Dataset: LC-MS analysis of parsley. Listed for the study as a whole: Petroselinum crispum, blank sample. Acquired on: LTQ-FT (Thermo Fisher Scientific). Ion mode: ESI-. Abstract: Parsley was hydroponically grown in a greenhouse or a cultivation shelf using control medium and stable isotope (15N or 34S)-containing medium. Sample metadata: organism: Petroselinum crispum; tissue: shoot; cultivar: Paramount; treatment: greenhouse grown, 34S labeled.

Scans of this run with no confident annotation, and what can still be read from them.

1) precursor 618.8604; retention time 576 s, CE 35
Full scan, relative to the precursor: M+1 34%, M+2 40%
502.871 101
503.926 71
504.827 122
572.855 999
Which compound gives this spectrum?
Likely inorganic or metal-containing ion.

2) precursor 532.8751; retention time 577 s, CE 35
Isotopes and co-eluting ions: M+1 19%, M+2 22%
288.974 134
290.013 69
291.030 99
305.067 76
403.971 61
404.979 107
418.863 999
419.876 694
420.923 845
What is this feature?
Likely inorganic or metal-containing ion.

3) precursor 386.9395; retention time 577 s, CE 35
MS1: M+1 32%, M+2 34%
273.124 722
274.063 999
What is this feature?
Likely inorganic or metal-containing ion. A better scan would help confirm this.

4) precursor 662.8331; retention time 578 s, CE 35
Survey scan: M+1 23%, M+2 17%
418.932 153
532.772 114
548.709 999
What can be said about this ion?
Likely inorganic or metal-containing ion.

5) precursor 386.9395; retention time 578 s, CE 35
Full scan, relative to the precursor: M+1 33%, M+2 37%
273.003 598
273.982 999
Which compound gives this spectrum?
Likely inorganic or metal-containing ion. A better scan would help confirm this.

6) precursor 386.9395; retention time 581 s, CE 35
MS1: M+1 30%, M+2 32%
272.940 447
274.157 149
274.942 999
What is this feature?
Likely inorganic or metal-containing ion.

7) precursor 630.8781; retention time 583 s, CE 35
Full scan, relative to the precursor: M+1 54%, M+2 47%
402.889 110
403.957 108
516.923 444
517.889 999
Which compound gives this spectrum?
Likely inorganic or metal-containing ion.

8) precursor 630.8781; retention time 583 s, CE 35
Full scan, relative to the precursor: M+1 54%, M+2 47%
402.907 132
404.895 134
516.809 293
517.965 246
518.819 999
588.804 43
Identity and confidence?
Likely inorganic or metal-containing ion.

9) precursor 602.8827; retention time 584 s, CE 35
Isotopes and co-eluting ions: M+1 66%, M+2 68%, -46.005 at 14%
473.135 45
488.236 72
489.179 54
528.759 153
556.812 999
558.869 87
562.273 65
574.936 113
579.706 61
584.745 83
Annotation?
Likely inorganic or metal-containing ion.

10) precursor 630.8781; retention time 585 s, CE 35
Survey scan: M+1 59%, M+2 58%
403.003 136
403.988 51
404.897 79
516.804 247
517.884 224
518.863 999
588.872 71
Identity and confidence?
Likely inorganic or metal-containing ion. A better scan would help confirm this.

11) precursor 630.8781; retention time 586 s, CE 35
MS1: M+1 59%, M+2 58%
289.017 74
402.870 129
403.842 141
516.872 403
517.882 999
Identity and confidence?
Likely inorganic or metal-containing ion.

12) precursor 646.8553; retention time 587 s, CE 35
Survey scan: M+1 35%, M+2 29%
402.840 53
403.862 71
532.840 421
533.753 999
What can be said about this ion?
Likely inorganic or metal-containing ion.

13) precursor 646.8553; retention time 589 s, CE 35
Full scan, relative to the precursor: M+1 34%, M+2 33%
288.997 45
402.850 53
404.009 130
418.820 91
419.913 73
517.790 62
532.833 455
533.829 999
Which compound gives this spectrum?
Likely inorganic or metal-containing ion.

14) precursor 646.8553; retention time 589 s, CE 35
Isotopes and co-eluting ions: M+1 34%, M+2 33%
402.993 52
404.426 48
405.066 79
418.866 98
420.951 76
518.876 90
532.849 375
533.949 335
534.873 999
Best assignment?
Likely inorganic or metal-containing ion.

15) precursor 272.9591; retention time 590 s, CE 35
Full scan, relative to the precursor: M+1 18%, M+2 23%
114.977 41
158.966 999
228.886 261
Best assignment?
Likely inorganic or metal-containing ion. A better scan would help confirm this.

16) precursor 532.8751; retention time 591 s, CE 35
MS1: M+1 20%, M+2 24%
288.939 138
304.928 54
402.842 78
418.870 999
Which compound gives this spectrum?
Likely inorganic or metal-containing ion.

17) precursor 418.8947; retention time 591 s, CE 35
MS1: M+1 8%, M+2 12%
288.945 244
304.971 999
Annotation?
Likely inorganic or metal-containing ion. A better scan would help confirm this.

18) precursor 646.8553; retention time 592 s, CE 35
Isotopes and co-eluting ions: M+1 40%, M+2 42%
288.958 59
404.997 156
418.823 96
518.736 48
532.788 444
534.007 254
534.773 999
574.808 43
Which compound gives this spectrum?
Likely inorganic or metal-containing ion.

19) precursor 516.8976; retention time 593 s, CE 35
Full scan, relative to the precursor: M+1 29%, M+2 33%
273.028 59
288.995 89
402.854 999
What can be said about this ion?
Likely inorganic or metal-containing ion. A better scan would help confirm this.

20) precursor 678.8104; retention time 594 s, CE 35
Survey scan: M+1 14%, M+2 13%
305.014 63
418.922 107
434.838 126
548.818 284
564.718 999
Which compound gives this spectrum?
Likely inorganic or metal-containing ion.

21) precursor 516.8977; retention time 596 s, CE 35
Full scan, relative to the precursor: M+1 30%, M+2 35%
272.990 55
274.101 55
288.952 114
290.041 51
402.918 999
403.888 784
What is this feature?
Likely inorganic or metal-containing ion.

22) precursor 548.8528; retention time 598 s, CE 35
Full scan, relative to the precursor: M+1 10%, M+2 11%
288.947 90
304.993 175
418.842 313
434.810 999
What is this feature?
Likely inorganic or metal-containing ion.

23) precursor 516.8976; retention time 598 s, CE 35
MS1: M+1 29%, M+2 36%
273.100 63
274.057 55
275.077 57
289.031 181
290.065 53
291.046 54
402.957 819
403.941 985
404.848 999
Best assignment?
Likely inorganic or metal-containing ion.

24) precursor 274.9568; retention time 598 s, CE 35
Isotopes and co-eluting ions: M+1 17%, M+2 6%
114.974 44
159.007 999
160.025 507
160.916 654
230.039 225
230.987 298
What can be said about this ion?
Likely inorganic or metal-containing ion. A better scan would help confirm this.

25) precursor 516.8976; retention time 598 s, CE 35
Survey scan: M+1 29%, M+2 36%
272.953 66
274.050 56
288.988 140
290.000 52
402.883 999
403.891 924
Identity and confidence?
Likely inorganic or metal-containing ion.

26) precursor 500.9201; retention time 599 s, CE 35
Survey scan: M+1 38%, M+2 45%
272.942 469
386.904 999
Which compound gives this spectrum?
Likely inorganic or metal-containing ion.

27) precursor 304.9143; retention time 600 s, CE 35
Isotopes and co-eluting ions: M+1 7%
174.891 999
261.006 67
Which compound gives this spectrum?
Likely inorganic or metal-containing ion.

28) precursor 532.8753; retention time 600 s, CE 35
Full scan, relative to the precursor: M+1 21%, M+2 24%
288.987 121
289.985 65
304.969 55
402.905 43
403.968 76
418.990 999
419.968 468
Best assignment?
Likely inorganic or metal-containing ion.

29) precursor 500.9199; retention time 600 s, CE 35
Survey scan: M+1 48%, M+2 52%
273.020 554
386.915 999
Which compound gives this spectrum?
Likely inorganic or metal-containing ion. A better scan would help confirm this.

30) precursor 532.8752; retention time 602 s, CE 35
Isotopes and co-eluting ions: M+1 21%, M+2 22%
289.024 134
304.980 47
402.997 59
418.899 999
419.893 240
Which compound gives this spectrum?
Likely inorganic or metal-containing ion. A better scan would help confirm this.
